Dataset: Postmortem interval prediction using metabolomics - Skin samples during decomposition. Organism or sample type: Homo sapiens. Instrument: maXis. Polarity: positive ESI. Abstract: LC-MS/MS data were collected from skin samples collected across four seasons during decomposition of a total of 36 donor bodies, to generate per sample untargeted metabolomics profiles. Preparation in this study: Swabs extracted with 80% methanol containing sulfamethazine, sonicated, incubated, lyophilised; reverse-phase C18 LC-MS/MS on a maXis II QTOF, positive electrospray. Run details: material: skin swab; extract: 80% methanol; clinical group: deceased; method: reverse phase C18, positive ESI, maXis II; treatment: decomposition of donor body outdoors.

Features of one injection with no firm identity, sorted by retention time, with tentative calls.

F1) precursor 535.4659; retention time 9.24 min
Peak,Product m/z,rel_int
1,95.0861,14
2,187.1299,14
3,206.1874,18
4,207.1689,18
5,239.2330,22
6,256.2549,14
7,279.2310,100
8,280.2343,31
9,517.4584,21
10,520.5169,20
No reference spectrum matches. Formula: undetermined. Mass differences fit H2O to 517.4584. Small ions: 95.0861 C7H11+.

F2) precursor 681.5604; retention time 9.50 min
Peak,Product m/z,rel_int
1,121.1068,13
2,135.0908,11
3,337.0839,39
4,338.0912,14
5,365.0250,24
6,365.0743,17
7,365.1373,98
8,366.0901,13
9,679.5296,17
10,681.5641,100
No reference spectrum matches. Formula: undetermined.

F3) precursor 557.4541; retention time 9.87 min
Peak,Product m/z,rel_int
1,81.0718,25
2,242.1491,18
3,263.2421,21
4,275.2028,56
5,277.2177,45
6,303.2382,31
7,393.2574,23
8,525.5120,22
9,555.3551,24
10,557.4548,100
Best ion formula, uncertain: C36H61O4+. Much of the strong signal is not assigned to this ion.
